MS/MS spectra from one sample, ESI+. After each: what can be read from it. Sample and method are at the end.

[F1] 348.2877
MAJOR (20-100%): 133.0632 [C7H10NaO+]	163.0858	348.2862 [C20H39NNaO2+ precursor]
MODERATE (5-20%): 105.0688	107.0491 [C7H7O+]	121.0633 [C6H10NaO+]	145.0644	176.9854	181.0912
MINOR (0-5%): 79.0573	84.9606	91.0543 [C7H7+]	95.0873	105.0768	302.2419
Ion formula probably C20H39NNaO2+. Another ion of the same compound would help confirm this. Observed at 450 s.

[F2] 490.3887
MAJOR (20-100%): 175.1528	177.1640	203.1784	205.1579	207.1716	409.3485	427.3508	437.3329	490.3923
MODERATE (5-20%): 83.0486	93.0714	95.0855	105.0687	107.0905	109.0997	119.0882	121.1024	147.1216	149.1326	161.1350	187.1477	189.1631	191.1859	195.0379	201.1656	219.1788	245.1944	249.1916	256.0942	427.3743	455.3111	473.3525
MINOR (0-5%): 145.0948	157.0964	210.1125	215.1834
Composition C30H52NO4+; not identified further. This scan alone may not settle the call. Observed at 450 s.

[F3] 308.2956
MAJOR (20-100%): 55.0558	67.0560	69.0710 [C5H9+]	79.0551 [C6H7+]	81.0704 [C6H9+]	83.0854 [C6H11+]	91.0541 [C7H7+]	93.0706 [C7H9+]	95.0860 [C7H11+]	97.1021 [C7H13+]	105.0700 [C8H9+]	109.1012 [C8H13+ (C12H25NO lost)]	119.0862 [C9H11+ (C11H27NO lost)]	123.1167 [C9H15+ (C11H23NO lost)]	133.1023 [C10H13+ (C10H25NO lost)]	147.1173 [C11H15+ (C9H23NO lost)]	175.1462	273.2574 [C20H33+ (H2O + NH3 lost)]	291.2669 [C20H35O+ (NH3 lost)]	308.2949 [C20H38NO+ precursor]
MODERATE (5-20%): 41.0421	57.0723	98.0986	100.0764 [C5H10NO+]	107.0855 [C8H11+]	111.0810 [C7H11O+ (C13H27N lost)]	111.1155	121.1002 [C9H13+ (C11H25NO lost)]	135.1170 [C10H15+ (C10H23NO lost)]	137.0946	149.1316 [C11H17+ (C9H21NO lost)]	161.1321 [C12H17+ (C8H21NO lost)]	179.1800 [C13H23+ (C7H15NO lost)]	207.1787	235.2138	247.2467
Ion C20H38NO+, likely [M+H]+ of C20H37NO; structure open. Observed at 451 s.

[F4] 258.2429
MAJOR (20-100%): 212.2319	230.2476 [C14H32NO+ (CO lost)]	240.2292	258.2434 [C15H32NO2+ precursor]
MODERATE (5-20%): 41.0449	43.0562	44.0521	57.0715	71.0861 [C5H11+ (C10H21NO2 lost)]
MINOR (0-5%): 55.0529	72.0449	86.0604
Ion C15H32NO2+, likely [M+H]+ of C15H31NO2; structure open. This scan alone may not settle the call. Observed at 451 s.

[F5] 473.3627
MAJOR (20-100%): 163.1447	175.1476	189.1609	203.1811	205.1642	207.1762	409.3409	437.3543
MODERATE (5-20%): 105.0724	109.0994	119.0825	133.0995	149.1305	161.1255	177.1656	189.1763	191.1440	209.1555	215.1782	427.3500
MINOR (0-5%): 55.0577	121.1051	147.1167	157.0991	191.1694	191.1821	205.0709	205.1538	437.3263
Ion C30H49O4+, likely [M+H]+ of C30H48O4; structure open. Much of the strong signal is not assigned to this ion. Observed at 451 s.

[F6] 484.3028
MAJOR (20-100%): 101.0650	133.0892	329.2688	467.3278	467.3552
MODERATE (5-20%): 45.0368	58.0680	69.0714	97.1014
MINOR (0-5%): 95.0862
Low-mass fragments fit 97.1014 C7H13+, 69.0714 C5H9+. Observed at 454 s.

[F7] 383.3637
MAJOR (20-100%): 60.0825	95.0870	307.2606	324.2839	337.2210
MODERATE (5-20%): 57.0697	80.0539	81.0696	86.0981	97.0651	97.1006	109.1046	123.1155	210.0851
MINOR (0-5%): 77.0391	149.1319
Low-mass fragments fit 97.1006 C7H13+, 95.0870 C7H11+, 57.0697 C4H9+. Observed at 456 s.

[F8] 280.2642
MAJOR (20-100%): 55.0571	67.0564	69.0718	79.0551 [C6H7+]	81.0713 [C6H9+ (C12H25NO lost)]	83.0866 [C6H11+ (C12H23NO lost)]	91.0551 [C7H7+ (C11H27NO lost)]	93.0703 [C7H9+ (C11H25NO lost)]	95.0862 [C7H11+ (C11H23NO lost)]	97.1022 [C7H13+ (C11H21NO lost)]	105.0704 [C8H9+ (C10H25NO lost)]	109.1018 [C8H13+ (C10H21NO lost)]	119.0855 [C9H11+ (C9H23NO lost)]	133.1020 [C10H13+ (C8H21NO lost)]	147.1168 [C11H15+ (C7H19NO lost)]	245.2268 [C18H29+ (H2O + NH3 lost)]	263.2384 [C18H31O+ (NH3 lost)]	280.2646 [C18H34NO+ precursor]
MODERATE (5-20%): 41.0421	57.0734	65.0418	97.0657 [C6H9O+ (C12H25N lost)]	100.0765 [C5H10NO+ (C13H24 lost)]	107.0867 [C8H11+ (C10H23NO lost)]	111.1161 [C8H15+ (C10H19NO lost)]	121.1004 [C9H13+ (C9H21NO lost)]	123.1164 [C9H15+ (C9H19NO lost)]	128.1070 [C7H14NO+ (C11H20 lost)]	135.1168 [C10H15+ (C8H19NO lost)]	149.0241	149.1321 [C11H17+ (C7H17NO lost)]	150.0275	161.1332	163.1495 [C12H19+ (C6H15NO lost)]	165.1628	175.1499
Tentatively the lipid FA 18:2 amide (C18H33NO, [M+H]+). Observed at 456 s.

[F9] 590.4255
MAJOR (20-100%): 291.2305	573.3984	590.4203
MODERATE (5-20%): 85.1022	89.0600	121.0645	133.0857	177.1135	247.2031	273.2228	320.2613	335.2538	447.2547	573.2862
MINOR (0-5%): 45.0387	57.0720	71.0872	127.1491	133.0994	147.0761	155.0677	165.0814	165.0925	175.0924	207.1373	211.1310	219.1674	221.1371	253.1459	255.1578	293.2090	309.1938	359.2059	485.3445	573.2582	573.4433
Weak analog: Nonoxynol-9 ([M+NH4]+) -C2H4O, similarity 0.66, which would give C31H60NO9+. Neutral losses: NH3 to 573.3984. Low-mass fragments fit 89.0600 C4H9O2+, 85.1022 C6H13+. Observed at 458 s.

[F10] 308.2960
MAJOR (20-100%): 55.0567	67.0554 [C5H7+]	69.0714	79.0551 [C6H7+]	81.0708 [C6H9+]	83.0866 [C6H11+]	91.0548 [C7H7+]	93.0700 [C7H9+]	95.0861 [C7H11+]	97.1012 [C7H13+]	105.0707 [C8H9+]	107.0856 [C8H11+]	109.1016 [C8H13+ (C12H25NO lost)]	119.0860 [C9H11+ (C11H27NO lost)]	121.1012 [C9H13+ (C11H25NO lost)]	123.1183 [C9H15+ (C11H23NO lost)]	133.1021 [C10H13+ (C10H25NO lost)]	135.1170 [C10H15+ (C10H23NO lost)]	273.2569 [C20H33+ (H2O + NH3 lost)]	291.2683 [C20H35O+ (NH3 lost)]	308.2953 [C20H38NO+ precursor]
MODERATE (5-20%): 41.0423	57.0717	71.0873	97.0653 [C6H9O+]	100.0763 [C5H10NO+]	111.0819 [C7H11O+ (C13H27N lost)]	111.1161 [C8H15+ (C12H23NO lost)]	114.0924 [C6H12NO+ (C14H26 lost)]	125.0960 [C8H13O+ (C12H25N lost)]	147.1164 [C11H15+ (C9H23NO lost)]	149.1326 [C11H17+ (C9H21NO lost)]	151.1500	161.1331 [C12H17+ (C8H21NO lost)]	175.1488	191.1773
Ion C20H38NO+, likely [M+H]+ of C20H37NO; structure open. Observed at 459 s.

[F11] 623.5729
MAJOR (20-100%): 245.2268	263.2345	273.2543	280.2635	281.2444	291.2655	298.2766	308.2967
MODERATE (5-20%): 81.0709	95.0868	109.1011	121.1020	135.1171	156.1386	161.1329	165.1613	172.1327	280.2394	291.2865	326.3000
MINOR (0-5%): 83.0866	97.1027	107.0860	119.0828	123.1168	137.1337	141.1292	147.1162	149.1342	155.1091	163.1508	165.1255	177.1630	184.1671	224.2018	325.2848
Candidate ion formulas, none certain: C38H75N2O4+ (89% of fragment height). If C38H75N2O4+: fragments: 325.2848 C19H37N2O2+, 308.2967 C20H38NO+, 298.2766 C18H36NO2+, 291.2655 C15H35N2O3+, 280.2635 C18H34NO+, 273.2543 C15H33N2O2+, 263.2345 C13H31N2O3+, 245.2268 C18H29+, 177.1630 C13H21+, 172.1327 C9H18NO2+, 161.1329 C12H17+, 156.1386 C9H18NO+, 149.1342 C11H17+, 137.1337 C10H17+, 135.1171 C10H15+, 123.1168 C9H15+, 121.1020 C9H13+, 119.0828 C4H11N2O2+, 109.1011 C8H13+, 97.1027 C7H13+, 95.0868 C7H11+, 81.0709 C6H9+. Observed at 459 s.

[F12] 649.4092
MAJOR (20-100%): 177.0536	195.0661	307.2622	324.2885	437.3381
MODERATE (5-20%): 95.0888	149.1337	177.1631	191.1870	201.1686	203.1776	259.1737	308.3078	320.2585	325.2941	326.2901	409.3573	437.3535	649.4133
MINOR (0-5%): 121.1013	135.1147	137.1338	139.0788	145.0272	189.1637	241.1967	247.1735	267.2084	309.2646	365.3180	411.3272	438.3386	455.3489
Ion C40H57O7+, likely [M+H]+ of C40H56O7; structure open. Observed at 461 s.

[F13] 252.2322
MAJOR (20-100%): 55.0572	67.0564	69.0709 [C5H9+ (C11H21NO lost)]	73.0300	79.0558	81.0707 [C6H9+ (C10H21NO lost)]	83.0858 [C6H11+ (C10H19NO lost)]	91.0560	93.0704 [C7H9+ (C9H21NO lost)]	95.0859 [C7H11+ (C9H19NO lost)]	105.0695 [C8H9+ (C8H21NO lost)]	107.0866 [C8H11+ (C8H19NO lost)]	109.1023 [C8H13+ (C8H17NO lost)]	119.0851 [C9H11+ (C7H19NO lost)]	121.1023 [C9H13+ (C7H17NO lost)]	133.1020 [C10H13+ (C6H17NO lost)]	137.1323 [C10H17+ (C6H13NO lost)]	161.1364	217.1957 [C16H25+ (H2O + NH3 lost)]	235.2042	252.2348 [C16H30NO+ precursor]
MODERATE (5-20%): 44.0167	45.0356	57.0714	86.0615 [C4H8NO+ (C12H22 lost)]	97.0645 [C6H9O+ (C10H21N lost)]	97.1015 [C7H13+ (C9H17NO lost)]	114.0925 [C6H12NO+ (C10H18 lost)]	123.1164 [C9H15+ (C7H15NO lost)]	125.0962 [C8H13O+ (C8H17N lost)]	135.1169 [C10H15+ (C6H15NO lost)]	137.1012	139.1099	142.1212	147.1160	175.1473 [C13H19+ (C3H11NO lost)]
Tentatively the lipid FA 16:2 amide (C16H29NO, [M+H]+). Observed at 462 s.

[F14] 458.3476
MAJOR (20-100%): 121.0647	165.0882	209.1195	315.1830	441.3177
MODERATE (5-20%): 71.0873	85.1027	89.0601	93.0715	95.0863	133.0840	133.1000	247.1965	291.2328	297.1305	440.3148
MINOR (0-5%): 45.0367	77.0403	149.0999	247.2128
Composition C25H48NO6+; not identified further. This scan alone may not settle the call. Observed at 462 s.

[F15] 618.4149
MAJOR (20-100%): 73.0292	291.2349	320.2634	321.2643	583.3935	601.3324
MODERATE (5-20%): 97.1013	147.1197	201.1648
Low-mass fragments fit 97.1013 C7H13+, 73.0292 C3H5O2+. Observed at 463 s.

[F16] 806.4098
MAJOR (20-100%): 451.1585 [C22H27O10+]	483.1789 [C30H27O6+]	553.2241	585.2412 [C34H35NO8+•]
MODERATE (5-20%): 137.0589 [C8H9O2+]	289.0885 [C19H13O3+]	291.1017 [C19H15O3+]	297.1169 [C11H21O9+]	321.1127 [C20H17O4+]	322.1219 [C23H16NO+]	451.1225 [C21H23O11+]	585.2733 [C32H41O10+]	687.3093 [C39H45NO10+•]
MINOR (0-5%): 199.0724	307.1044	419.1358 [C21H23O9+]	423.1648	553.1919	687.3265	687.3470
Ion formula probably C45H60NO12+. Observed at 464 s.

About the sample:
Source given for the study: unidentified soil organisms
Acquired on: TripleTOF 5600
Material: soil
Method: positive mode, TripleTOF 5600
Study: Nitrogen deposition soil samples
MassIVE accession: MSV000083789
